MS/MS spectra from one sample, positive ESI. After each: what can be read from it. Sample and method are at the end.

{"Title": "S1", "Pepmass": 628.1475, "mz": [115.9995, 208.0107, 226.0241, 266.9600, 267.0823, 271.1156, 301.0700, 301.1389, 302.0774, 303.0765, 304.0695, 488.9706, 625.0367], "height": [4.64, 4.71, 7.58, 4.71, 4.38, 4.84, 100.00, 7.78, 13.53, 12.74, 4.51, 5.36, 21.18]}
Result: Formula candidates: C26H30NO17+ (score 0.23, explains 84%). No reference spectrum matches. tR 155 s.

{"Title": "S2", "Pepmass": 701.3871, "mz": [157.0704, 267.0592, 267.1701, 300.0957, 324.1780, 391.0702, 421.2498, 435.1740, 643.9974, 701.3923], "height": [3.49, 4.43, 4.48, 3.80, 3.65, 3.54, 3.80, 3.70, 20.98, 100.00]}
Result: Best ion formula, uncertain: C30H62NaO16+. Another ion of the same compound would help confirm this. tR 206 s.

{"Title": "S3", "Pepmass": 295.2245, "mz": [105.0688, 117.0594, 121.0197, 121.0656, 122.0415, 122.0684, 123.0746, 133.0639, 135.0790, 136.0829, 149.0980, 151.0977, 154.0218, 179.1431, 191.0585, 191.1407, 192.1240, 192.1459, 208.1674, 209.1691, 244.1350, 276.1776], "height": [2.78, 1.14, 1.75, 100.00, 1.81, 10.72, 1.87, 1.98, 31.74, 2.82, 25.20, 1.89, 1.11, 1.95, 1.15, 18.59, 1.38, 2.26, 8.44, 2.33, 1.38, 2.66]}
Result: Best ion formula, uncertain: C18H31O3+. This scan alone may not settle the call. Estimated probability 0.77. tR 268 s.
Annotated peaks: m/z 191.1407 C13H19O+; m/z 135.0790 C9H11O+; m/z 121.0656 C8H9O+

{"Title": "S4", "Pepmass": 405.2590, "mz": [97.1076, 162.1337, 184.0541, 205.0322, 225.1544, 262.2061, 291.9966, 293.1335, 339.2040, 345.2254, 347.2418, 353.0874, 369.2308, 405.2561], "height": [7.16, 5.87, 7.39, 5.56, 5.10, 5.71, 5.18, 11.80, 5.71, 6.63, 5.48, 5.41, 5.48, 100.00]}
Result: Best ion formula, uncertain: C22H38NaO5+. Another ion of the same compound would help confirm this. tR 370 s.

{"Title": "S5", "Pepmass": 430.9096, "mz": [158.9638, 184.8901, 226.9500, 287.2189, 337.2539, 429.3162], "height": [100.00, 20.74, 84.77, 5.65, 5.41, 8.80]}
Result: Likely inorganic or metal-containing ion. Estimated probability 0.80. tR 527 s.

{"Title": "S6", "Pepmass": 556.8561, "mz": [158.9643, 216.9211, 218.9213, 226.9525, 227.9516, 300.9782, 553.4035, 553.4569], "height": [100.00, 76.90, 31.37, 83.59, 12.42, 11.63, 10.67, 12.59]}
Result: Likely inorganic or metal-containing ion. Estimated probability 0.80. tR 590 s.

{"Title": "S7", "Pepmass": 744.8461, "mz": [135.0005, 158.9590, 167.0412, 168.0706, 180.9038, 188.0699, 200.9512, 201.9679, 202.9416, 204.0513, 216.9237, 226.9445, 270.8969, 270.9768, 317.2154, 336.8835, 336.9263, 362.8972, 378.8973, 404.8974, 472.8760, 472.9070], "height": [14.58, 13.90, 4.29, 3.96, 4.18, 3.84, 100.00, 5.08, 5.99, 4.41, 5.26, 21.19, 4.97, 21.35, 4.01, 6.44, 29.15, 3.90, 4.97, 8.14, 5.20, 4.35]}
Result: Likely salt cluster ion: C9H11N2O22Na9K+. Estimated probability 0.62. tR 625 s.

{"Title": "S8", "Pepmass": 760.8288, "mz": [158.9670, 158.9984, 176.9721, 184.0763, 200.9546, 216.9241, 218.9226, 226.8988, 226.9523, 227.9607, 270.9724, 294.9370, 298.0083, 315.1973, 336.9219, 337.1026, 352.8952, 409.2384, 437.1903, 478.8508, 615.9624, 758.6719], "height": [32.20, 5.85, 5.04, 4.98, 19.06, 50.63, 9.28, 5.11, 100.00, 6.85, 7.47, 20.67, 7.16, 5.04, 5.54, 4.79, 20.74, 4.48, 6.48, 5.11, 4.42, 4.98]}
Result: Likely salt cluster ion: C10H10O20ClNa12+. Estimated probability 0.61. tR 644 s.

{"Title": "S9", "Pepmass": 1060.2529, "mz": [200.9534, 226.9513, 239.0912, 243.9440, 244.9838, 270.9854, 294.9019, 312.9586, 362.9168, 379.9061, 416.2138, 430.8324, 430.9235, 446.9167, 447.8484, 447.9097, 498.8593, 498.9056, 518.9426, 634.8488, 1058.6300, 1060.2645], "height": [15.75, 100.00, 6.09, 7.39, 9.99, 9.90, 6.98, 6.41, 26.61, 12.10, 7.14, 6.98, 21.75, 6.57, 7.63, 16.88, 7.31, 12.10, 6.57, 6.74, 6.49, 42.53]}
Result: Likely siloxane background ion. This scan alone may not settle the call. Estimated probability 0.93. tR 680 s.

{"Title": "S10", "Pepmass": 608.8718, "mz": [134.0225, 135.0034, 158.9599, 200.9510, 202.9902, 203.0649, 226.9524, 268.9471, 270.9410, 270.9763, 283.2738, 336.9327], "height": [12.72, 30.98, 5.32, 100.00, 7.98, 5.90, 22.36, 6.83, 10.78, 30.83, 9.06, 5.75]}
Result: Likely inorganic or metal-containing ion. Estimated probability 0.80. tR 682 s.

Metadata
Source given for the study: animalia
MS platform: maXis
Preparation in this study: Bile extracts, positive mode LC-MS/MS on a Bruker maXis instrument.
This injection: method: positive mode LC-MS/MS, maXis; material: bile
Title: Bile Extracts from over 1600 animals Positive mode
